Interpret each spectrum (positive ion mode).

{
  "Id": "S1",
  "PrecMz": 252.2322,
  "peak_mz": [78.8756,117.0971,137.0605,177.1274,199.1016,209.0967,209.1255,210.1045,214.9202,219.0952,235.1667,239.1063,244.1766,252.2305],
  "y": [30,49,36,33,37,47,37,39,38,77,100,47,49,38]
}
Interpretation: Best ion formula, uncertain: C14H31NNaO+. Another ion of the same compound would help confirm this. Much of the strong signal is not assigned to this ion. Retention 301 s.

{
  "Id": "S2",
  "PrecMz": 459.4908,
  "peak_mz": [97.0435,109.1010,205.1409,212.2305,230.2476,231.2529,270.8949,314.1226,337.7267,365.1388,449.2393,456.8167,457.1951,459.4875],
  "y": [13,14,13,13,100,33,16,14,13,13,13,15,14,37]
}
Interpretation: Best ion formula, uncertain: C28H63N2O2+. This scan alone may not settle the call. Much of the strong signal is not assigned to this ion. Retention 303 s.

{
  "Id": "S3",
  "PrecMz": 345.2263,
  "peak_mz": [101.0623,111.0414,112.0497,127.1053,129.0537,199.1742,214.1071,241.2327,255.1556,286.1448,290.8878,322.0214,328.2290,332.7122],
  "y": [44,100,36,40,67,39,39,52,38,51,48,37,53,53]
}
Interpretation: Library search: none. No formula scored well. By mass alone: 112.0497 C4H6N3O+. Retention 314 s.

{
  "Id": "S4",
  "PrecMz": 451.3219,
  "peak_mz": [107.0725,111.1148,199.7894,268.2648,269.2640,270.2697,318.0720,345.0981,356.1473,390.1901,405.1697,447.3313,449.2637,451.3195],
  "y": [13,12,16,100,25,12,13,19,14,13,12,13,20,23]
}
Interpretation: Best ion formula, uncertain: C22H47N2O5S+. This scan alone may not settle the call. Much of the strong signal is not assigned to this ion. Retention 315 s.

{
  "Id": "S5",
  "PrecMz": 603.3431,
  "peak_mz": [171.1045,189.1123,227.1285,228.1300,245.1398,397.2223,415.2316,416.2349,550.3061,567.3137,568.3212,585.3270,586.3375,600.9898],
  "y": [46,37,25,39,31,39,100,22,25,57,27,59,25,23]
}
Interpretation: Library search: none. No formula scored well. Neutral losses: H2O to 585.3270, 2 H2O to 567.3137. Retention 323 s.

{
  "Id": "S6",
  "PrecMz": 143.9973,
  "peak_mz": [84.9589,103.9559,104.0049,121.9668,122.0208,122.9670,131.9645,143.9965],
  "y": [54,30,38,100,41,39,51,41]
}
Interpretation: Reads as inorganic or metal-containing ion. Estimated probability 0.80. Retention 333 s.

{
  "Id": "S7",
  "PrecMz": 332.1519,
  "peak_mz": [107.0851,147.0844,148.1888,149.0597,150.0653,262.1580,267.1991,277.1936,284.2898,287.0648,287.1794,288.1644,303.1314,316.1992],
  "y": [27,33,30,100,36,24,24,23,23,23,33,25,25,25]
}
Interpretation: Best ion formula, uncertain: C18H22NO5+. Much of the strong signal is not assigned to this ion. Retention 333 s.

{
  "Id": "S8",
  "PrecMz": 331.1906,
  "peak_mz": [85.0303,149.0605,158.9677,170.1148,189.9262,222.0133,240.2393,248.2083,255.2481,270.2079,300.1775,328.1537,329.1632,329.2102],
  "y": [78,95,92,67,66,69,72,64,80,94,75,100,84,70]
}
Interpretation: Best ion formula, uncertain: C18H28NaO4+. Much of the strong signal is not assigned to this ion. Retention 337 s.

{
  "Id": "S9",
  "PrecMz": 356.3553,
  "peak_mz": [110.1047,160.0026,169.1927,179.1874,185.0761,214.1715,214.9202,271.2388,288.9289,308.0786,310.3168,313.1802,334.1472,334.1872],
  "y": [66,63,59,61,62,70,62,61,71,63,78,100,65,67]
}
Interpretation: Best ion formula, uncertain: C22H46NO2+. Much of the strong signal is not assigned to this ion. Retention 357 s.

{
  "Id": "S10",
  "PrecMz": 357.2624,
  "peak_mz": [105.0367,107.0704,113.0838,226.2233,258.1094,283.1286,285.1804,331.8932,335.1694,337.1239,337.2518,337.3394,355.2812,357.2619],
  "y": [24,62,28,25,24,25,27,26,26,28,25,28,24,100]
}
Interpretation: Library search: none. No formula scored well. Neutral losses: HF to 337.2518. By mass alone: 107.0704 C4H11O3+. Retention 361 s.

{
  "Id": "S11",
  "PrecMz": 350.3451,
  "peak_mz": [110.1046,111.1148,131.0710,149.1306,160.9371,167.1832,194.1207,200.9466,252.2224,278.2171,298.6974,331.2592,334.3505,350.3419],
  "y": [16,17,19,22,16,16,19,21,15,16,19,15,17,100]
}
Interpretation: Best ion formula, uncertain: C23H44NO+. This scan alone may not settle the call. Much of the strong signal is not assigned to this ion. Retention 381 s.

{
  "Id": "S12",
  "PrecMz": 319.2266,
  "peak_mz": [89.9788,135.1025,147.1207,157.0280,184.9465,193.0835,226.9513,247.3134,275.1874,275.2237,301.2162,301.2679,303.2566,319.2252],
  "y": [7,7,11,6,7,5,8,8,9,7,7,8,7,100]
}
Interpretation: Best ion formula, uncertain: C18H32NaO3+. Another ion of the same compound would help confirm this. Retention 394 s.

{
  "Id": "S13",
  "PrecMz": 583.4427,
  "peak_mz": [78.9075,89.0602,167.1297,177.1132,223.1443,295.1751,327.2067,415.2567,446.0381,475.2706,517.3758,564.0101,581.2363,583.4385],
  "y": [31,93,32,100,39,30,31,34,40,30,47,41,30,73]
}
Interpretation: Best ion formula, uncertain: C30H63O10+. This scan alone may not settle the call. Retention 402 s.

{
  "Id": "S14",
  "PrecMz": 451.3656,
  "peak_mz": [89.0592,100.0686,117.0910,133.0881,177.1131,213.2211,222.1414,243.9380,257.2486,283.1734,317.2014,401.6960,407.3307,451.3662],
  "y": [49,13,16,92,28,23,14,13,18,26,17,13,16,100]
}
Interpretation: Likely formula C24H50O7 ([M+H]+, ion C24H51O7+). Much of the strong signal is not assigned to this ion. Retention 403 s.

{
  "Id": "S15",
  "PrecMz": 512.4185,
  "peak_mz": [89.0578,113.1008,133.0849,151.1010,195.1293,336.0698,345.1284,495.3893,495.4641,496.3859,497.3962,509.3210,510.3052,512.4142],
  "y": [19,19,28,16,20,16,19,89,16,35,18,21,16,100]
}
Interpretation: Best ion formula, uncertain: C26H58NO8+. Another ion of the same compound would help confirm this. Much of the strong signal is not assigned to this ion. Retention 408 s.

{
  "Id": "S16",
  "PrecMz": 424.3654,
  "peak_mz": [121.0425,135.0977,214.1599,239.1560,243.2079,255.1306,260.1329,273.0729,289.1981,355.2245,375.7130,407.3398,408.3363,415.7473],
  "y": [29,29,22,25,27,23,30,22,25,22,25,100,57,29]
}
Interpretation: Best ion formula, uncertain: C22H50NO6+. Much of the strong signal is not assigned to this ion. Retention 410 s.

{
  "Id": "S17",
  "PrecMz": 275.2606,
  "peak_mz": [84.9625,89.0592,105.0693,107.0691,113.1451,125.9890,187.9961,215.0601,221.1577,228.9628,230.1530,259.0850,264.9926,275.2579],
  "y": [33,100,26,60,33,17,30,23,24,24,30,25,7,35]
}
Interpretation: Best ion formula, uncertain: C16H35O3+. This scan alone may not settle the call. Retention 411 s.

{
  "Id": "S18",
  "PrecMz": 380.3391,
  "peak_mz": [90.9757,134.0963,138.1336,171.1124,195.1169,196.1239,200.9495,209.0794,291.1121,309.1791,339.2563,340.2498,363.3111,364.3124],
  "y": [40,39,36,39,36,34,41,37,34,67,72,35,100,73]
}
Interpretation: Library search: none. No formula scored well. Neutral losses: NH3 to 363.3111. By mass alone: 134.0963 C9H12N+. Retention 411 s.

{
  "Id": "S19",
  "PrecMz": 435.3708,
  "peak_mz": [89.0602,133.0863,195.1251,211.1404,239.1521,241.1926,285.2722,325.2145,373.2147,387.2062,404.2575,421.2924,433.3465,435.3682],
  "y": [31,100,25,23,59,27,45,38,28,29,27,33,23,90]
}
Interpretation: Best ion formula, uncertain: C24H51O6+. Much of the strong signal is not assigned to this ion. Retention 447 s.

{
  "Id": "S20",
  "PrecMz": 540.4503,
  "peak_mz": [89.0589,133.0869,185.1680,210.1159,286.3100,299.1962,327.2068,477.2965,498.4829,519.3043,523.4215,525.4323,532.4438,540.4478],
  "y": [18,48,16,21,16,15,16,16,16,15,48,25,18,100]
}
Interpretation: Best ion formula, uncertain: C28H62NO8+. Another ion of the same compound would help confirm this. Retention 449 s.

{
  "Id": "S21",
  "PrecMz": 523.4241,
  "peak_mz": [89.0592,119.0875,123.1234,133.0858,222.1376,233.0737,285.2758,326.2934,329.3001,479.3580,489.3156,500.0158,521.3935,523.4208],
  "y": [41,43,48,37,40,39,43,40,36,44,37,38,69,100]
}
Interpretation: Best ion formula, uncertain: C28H59O8+. Much of the strong signal is not assigned to this ion. Retention 451 s.

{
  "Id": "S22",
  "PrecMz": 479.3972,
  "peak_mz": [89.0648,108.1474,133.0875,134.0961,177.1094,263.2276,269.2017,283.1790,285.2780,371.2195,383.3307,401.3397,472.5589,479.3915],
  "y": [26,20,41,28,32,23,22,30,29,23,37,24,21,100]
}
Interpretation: Likely formula C26H54O7 ([M+H]+, ion C26H55O7+). Much of the strong signal is not assigned to this ion. Retention 451 s.

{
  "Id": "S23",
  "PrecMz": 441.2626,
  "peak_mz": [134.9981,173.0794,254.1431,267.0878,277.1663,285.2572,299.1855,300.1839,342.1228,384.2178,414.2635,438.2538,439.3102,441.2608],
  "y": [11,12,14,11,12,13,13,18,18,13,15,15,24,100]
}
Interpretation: Best ion formula, uncertain: C22H42KO6+. Another ion of the same compound would help confirm this. Retention 456 s.

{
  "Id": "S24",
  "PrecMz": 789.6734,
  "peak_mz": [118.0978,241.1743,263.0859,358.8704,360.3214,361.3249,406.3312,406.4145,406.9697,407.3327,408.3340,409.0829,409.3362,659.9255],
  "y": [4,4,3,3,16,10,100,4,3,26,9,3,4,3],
  "ann": ["","","","","C22H43NNaO+","","","","","","","","",""]
}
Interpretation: Best ion formula, uncertain: C46H90N2NaO6+. Estimated probability 0.51. Retention 469 s.

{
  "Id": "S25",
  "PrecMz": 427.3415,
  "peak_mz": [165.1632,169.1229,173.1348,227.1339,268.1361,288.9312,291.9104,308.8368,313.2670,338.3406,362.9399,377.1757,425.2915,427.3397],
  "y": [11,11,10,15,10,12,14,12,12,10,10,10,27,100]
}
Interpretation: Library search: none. No formula scored well. By mass alone: 169.1229 C10H17O2+, 165.1632 C12H21+. Retention 475 s.

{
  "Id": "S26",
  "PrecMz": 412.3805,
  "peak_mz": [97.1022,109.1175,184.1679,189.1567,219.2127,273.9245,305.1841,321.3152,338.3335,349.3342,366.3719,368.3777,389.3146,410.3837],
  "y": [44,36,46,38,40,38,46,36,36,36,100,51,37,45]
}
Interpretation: Best ion formula, uncertain: C25H50NO3+. Much of the strong signal is not assigned to this ion. Retention 506 s.

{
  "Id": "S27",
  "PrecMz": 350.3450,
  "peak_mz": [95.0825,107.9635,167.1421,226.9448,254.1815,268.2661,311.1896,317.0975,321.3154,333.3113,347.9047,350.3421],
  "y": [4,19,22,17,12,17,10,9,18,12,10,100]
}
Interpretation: Best ion formula, uncertain: C23H44NO+. Retention 531 s.

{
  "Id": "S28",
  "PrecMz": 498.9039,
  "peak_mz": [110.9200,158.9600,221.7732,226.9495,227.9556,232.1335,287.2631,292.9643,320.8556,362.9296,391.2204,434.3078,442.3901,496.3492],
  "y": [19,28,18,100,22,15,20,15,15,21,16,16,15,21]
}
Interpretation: Reads as inorganic or metal-containing ion. This scan alone may not settle the call. Estimated probability 0.66. Retention 533 s.

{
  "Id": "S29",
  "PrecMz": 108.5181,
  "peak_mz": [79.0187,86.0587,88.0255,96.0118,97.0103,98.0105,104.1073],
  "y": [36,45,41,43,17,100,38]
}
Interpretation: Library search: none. No formula scored well. Retention 600 s.

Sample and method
Organism or sample type: Homo sapiens
Instrument: maXis
Sample metadata: extract: ethanol-water (1:1); method: C18 reverse phase, ESI positive, maXis; material: mobile phone surface swab
Project: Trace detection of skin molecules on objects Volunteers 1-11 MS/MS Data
